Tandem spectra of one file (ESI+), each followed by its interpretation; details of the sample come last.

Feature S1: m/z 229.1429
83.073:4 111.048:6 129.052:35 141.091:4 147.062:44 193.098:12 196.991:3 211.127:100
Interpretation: Tentative composition C12H21O4+. This scan alone may not settle the call. Much of the strong signal is not assigned to this ion. Elutes at 0.9 min.

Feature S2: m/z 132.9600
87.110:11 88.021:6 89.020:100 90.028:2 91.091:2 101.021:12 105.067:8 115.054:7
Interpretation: Likely inorganic or metal-containing ion. This scan alone may not settle the call. (p = 0.78). Elutes at 0.9 min.

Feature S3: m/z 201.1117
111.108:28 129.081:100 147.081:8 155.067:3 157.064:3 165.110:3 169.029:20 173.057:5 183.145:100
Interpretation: Tentative composition C10H17O4+. This scan alone may not settle the call. Much of the strong signal is not assigned to this ion. Elutes at 0.9 min.

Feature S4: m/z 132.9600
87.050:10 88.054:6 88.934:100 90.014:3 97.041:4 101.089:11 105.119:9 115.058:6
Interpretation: Likely inorganic or metal-containing ion. This scan alone may not settle the call. (p = 0.78). Elutes at 0.9 min.

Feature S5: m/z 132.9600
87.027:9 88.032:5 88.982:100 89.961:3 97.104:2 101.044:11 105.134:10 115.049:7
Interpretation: Likely inorganic or metal-containing ion. This scan alone may not settle the call. (p = 0.78). Elutes at 0.9 min.

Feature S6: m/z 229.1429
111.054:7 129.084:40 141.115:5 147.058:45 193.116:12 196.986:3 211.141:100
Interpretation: Tentative composition C12H21O4+. This scan alone may not settle the call. Much of the strong signal is not assigned to this ion. Elutes at 0.9 min.

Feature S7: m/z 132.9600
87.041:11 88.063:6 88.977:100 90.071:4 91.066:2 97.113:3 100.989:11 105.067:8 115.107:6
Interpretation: Likely inorganic or metal-containing ion. This scan alone may not settle the call. (p = 0.78). Elutes at 0.9 min.

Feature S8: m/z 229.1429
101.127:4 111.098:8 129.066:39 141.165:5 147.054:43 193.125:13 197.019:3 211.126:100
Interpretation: Tentative composition C12H21O4+. This scan alone may not settle the call. Much of the strong signal is not assigned to this ion. Elutes at 0.9 min.

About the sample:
Source: Homo sapiens
Instrument: LTQ Orbitrap Velos (Thermo Scientific)
Preparation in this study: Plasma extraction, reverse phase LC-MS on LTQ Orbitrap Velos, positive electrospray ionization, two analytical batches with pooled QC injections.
Material: maternal plasma
Dataset: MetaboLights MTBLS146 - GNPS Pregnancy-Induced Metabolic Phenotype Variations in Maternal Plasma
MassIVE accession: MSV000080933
